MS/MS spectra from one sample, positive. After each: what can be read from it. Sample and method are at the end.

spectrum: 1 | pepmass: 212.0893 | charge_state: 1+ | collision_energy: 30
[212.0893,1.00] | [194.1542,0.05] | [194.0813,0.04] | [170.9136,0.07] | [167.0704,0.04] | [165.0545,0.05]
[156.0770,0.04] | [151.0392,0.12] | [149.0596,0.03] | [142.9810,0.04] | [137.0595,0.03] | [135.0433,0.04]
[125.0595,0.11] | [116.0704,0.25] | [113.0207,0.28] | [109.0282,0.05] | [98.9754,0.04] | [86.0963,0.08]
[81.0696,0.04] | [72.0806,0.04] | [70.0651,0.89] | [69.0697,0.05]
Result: Tentatively N-Lactoyl-valine (N-Lac-Val), CC(O)C(=O)NC(C(=O)O)C(C)C or a related isomer (C8H15NO4, [M+Na]+). Class: Carboxylic acids and derivatives. (p = 0.55). Retention 1.4 min.
Assigned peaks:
- 212.0893 C8H15NNaO4+ (precursor)
- 135.0433 C8H7O2+
- 125.0595 C7H9O2+
- 116.0704 C5H10NO2+
- 113.0207 C3H6NaO3+
- 109.0282 C6H5O2+
- 86.0963 C5H12N+
- 81.0696 C6H9+
- 72.0806 C4H10N+
- 70.0651 C4H8N+
- 69.0697 C5H9+
Chance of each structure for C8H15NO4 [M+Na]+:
- N-Lactoyl-valine (N-Lac-Val), CC(O)C(=O)NC(C(=O)O)C(C)C: 0.47
- CCCC(NC(=O)C(C)O)C(=O)O (in silico): 0.03
- not listed: 0.50

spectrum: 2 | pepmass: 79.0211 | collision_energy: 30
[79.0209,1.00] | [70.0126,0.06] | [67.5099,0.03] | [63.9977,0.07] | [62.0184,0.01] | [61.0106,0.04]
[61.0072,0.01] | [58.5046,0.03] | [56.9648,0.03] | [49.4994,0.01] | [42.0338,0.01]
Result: Likely Dimethyl sulfoxide, C[S+](C)[O-] (C2H6OS, [M+H]+). Retention 1.3 min.

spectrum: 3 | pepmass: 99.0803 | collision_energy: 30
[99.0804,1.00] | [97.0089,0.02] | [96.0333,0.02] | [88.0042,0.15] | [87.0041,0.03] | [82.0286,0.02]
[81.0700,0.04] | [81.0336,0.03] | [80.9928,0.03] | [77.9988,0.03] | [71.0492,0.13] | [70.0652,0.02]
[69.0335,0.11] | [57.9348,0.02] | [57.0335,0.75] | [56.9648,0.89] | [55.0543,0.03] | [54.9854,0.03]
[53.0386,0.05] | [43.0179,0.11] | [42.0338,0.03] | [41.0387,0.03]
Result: C6H11O+; most likely C6H10O as [M+H]+. No structure assigned. (p = 0.76) The spectrum may be mixed. Retention 1.2 min.
Assigned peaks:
- 99.0804 C6H11O+ (precursor)
- 81.0700 C6H9+
- 71.0492 C4H7O+
- 69.0335 C4H5O+
- 57.0335 C3H5O+
- 53.0386 C4H5+
- 43.0179 C2H3O+

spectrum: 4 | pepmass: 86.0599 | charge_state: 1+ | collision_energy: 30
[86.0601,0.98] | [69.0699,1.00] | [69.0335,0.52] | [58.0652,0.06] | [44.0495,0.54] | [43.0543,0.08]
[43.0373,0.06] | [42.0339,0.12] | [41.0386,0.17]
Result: C4H8NO+; most likely C4H7NO as [M+H]+. No structure assigned. (p = 0.98) The spectrum may be mixed. Retention 1.2 min.
Assigned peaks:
- 86.0601 C4H8NO+ (precursor)
- 69.0335 C4H5O+
- 58.0652 C3H8N+
- 44.0495 C2H6N+
- 43.0543 C3H7+
- 42.0339 C2H4N+
- 41.0386 C3H5+

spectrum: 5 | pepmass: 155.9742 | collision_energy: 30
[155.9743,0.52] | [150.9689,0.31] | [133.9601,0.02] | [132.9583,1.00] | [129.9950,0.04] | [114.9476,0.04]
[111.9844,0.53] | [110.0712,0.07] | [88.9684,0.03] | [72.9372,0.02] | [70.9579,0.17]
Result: Likely inorganic or metal-containing ion. (p = 0.80). Retention 1.5 min.

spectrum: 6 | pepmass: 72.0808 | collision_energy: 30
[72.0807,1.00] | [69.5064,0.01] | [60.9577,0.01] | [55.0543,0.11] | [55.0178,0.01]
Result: Composition C4H10N+; not identified further. May be an in-source fragment. (p = 1.00). Retention 1.4 min.
Assigned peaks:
- 72.0807 C4H10N+ (precursor)
- 55.0543 C4H7+

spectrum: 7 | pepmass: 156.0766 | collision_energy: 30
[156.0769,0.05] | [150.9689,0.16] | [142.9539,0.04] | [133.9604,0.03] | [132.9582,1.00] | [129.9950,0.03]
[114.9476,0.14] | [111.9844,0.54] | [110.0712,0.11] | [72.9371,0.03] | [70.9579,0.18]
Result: Likely inorganic or metal-containing ion. (p = 0.80) The spectrum may be mixed. Retention 1.3 min.

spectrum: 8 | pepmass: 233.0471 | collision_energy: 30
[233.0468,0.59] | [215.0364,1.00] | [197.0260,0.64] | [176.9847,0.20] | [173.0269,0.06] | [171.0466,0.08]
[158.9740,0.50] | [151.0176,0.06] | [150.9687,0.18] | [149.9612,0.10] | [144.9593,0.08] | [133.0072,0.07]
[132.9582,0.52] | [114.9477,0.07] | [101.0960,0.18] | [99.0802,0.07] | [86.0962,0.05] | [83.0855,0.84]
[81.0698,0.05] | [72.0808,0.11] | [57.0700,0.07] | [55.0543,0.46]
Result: Precursor loses H2O to 215.0364, 2 H2O to 197.0260, C4H8 to 176.9847. By mass alone: 99.0802 C6H11O+, 83.0855 C6H11+, 81.0698 C6H9+, 57.0700 C4H9+, 55.0543 C4H7+. No formula scored well. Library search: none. Retention 1.5 min.

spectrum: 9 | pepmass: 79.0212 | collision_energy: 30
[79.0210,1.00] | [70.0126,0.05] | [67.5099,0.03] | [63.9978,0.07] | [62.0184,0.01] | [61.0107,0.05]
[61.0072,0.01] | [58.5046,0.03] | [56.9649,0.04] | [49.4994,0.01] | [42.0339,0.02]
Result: Likely Dimethyl sulfoxide, C[S+](C)[O-] (C2H6OS, [M+H]+). Retention 1.5 min.

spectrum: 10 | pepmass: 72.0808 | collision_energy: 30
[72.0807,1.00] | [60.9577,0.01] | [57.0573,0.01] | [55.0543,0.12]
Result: Composition C4H10N+; not identified further. May be an in-source fragment. (p = 1.00). Retention 1.3 min.
Assigned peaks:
- 72.0807 C4H10N+ (precursor)
- 55.0543 C4H7+

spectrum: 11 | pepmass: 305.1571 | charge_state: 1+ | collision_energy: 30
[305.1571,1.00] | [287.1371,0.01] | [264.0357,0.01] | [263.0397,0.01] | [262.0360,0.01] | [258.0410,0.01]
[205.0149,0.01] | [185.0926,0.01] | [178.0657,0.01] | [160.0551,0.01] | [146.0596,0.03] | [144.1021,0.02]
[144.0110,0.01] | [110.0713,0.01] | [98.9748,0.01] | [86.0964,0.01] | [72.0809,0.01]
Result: By mass alone: 144.1021 C7H14NO2+, 110.0713 C5H8N3+, 86.0964 C5H12N+, 72.0809 C4H10N+. Often a marker: 110.0713 (histidine immonium), 86.0964 (leucine or isoleucine immonium); isomers are possible. No formula scored well. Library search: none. Retention 1.4 min.

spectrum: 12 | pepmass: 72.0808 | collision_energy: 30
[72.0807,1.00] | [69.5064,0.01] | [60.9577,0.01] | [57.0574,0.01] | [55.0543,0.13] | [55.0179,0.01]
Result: Composition C4H10N+; not identified further. May be an in-source fragment. (p = 1.00). Retention 1.5 min.
Assigned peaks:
- 72.0807 C4H10N+ (precursor)
- 55.0543 C4H7+

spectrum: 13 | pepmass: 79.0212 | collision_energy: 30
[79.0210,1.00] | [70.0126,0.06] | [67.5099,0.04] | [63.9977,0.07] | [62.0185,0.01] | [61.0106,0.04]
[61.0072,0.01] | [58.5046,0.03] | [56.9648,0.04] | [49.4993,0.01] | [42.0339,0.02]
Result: Likely Dimethyl sulfoxide, C[S+](C)[O-] (C2H6OS, [M+H]+). Retention 1.4 min.

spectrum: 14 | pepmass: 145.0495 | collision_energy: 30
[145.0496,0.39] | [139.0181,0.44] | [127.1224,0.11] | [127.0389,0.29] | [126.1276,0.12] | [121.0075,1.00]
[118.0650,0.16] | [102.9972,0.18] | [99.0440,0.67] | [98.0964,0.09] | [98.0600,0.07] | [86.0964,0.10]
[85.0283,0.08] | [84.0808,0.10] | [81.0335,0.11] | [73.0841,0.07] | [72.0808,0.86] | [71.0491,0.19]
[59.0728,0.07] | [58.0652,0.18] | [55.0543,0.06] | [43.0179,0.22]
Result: Precursor loses CH2O2 to 99.0440. By mass alone: 127.0389 C6H7O3+, 99.0440 C5H7O2+, 85.0283 C4H5O2+, 81.0335 C5H5O+, 71.0491 C4H7O+, 55.0543 C4H7+, 43.0179 C2H3O+. No formula scored well. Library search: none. The spectrum may be mixed. Retention 1.4 min.

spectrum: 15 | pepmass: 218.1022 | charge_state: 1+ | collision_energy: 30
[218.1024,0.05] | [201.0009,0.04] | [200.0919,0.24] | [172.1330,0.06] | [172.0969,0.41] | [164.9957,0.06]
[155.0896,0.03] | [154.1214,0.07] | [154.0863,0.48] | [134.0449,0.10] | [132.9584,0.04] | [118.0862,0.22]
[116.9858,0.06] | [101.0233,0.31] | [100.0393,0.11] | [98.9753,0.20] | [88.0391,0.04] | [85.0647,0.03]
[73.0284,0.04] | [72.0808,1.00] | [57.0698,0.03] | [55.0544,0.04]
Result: Likely 2-(3-carboxypropanoylamino)-3-methylbutanoic acid, CC(C)C(NC(=O)CCC(=O)O)C(=O)O (C9H15NO5, [M+H]+). Class: Carboxylic acids and derivatives. (p = 0.70). Retention 1.2 min.
Assigned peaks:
- 218.1024 C9H16NO5+ (precursor)
- 200.0919 C9H14NO4+
- 172.0969 C8H14NO3+
- 154.0863 C8H12NO2+
- 134.0449 C4H8NO4+
- 118.0862 C5H12NO2+ (piece *NC(C(=O)O)C(C)C)
- 101.0233 C4H5O3+ (piece *C(=O)CCC(=O)O)
- 100.0393 C4H6NO2+
- 72.0808 C4H10N+ valine immonium
Chance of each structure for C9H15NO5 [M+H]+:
- 2-(3-carboxypropanoylamino)-3-methylbutanoic acid, CC(C)C(NC(=O)CCC(=O)O)C(=O)O: 0.70
- not listed: 0.30

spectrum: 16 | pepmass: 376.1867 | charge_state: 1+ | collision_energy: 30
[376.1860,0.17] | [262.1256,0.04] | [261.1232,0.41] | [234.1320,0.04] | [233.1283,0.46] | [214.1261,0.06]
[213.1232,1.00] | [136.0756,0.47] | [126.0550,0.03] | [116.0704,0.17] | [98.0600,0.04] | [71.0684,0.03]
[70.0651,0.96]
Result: [M+H]+ of C19H25N3O5; probably Tyr-Pro-Pro, NC(Cc1ccc(O)cc1)C(=O)N1CCCC1C(=O)N1CCCC1C(=O)O or a near isomer. Class: Polypeptides. (p = 0.75). Retention 1.4 min.
Assigned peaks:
- 376.1860 C19H26N3O5+ (precursor)
- 261.1232 C14H17N2O3+
- 233.1283 C13H17N2O2+
- 213.1232 C10H17N2O3+
- 136.0756 C8H10NO+
- 116.0704 C5H10NO2+
- 70.0651 C4H8N+
Chance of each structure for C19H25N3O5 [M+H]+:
- Tyr-Pro-Pro, NC(Cc1ccc(O)cc1)C(=O)N1CCCC1C(=O)N1CCCC1C(=O)O: 0.75
- not listed: 0.25

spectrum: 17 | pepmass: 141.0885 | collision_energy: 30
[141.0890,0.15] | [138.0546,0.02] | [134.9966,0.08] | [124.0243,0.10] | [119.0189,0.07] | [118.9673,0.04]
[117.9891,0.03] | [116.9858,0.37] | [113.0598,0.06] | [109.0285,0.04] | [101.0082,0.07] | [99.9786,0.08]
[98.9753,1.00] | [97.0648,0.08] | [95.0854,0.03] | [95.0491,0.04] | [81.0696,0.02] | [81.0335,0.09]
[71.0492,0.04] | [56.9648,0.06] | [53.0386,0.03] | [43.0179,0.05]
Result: By mass alone: 97.0648 C6H9O+, 81.0335 C5H5O+. No formula scored well. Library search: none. Retention 1.3 min.

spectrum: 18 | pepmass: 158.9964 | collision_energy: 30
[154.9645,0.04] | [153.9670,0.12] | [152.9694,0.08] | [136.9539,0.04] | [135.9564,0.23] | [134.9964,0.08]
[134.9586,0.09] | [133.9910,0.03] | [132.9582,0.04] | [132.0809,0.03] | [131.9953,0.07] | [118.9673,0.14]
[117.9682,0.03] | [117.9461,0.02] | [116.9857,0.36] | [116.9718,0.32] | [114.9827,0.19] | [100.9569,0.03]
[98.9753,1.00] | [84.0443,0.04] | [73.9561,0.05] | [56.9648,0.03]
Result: Likely inorganic or metal-containing ion. (p = 0.80) The spectrum may be mixed. Retention 1.5 min.

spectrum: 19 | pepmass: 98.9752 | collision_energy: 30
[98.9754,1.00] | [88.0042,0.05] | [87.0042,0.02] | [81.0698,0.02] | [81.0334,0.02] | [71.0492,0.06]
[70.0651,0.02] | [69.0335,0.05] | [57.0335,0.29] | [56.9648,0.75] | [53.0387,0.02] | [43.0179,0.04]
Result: Precursor loses C2H2O to 56.9648. No formula scored well. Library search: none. The spectrum may be mixed. Retention 1.2 min.

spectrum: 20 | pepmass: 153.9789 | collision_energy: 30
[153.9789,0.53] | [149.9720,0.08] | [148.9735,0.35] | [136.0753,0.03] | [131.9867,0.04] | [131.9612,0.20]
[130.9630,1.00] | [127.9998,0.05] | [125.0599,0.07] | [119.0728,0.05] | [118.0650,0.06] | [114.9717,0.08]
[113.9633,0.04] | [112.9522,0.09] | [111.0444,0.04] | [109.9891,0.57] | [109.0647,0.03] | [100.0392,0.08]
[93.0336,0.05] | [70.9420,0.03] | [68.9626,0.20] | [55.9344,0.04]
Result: Likely inorganic or metal-containing ion. (p = 0.80). Retention 1.3 min.

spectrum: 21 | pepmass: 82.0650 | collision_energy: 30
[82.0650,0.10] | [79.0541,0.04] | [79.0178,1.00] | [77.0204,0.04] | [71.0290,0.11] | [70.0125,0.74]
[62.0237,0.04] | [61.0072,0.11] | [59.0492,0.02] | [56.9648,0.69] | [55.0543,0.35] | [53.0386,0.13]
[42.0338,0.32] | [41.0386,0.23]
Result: Best ion formula, uncertain: C5H8N+. This spectrum alone may not be enough to confirm it. Much of the strong signal is not assigned to this ion. The spectrum may be mixed. Retention 1.4 min.

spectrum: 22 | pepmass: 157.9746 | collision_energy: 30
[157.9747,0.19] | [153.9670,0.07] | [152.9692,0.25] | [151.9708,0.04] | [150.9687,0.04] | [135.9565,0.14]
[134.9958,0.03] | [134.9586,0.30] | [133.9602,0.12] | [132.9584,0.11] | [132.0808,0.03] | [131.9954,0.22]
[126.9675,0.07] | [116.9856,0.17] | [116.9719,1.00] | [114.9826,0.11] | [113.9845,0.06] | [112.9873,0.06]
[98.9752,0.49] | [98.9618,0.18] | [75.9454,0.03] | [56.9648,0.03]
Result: Likely inorganic or metal-containing ion. (p = 0.80). Retention 1.2 min.

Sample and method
Species: Medicago sativa (alfalfa silage)
Acquired on: Thermo Orbitrap Exploris 120
Study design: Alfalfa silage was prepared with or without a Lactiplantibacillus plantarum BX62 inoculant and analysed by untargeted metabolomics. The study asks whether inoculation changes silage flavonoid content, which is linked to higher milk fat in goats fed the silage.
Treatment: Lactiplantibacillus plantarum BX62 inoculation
Method: positive mode
Material: alfalfa silage
Sample: chromatography: Reversed phase; Phenomenex Kinetex HILIC (50 x 2.1 mm, 2.6 μm); factor: BX62 inoculation
Data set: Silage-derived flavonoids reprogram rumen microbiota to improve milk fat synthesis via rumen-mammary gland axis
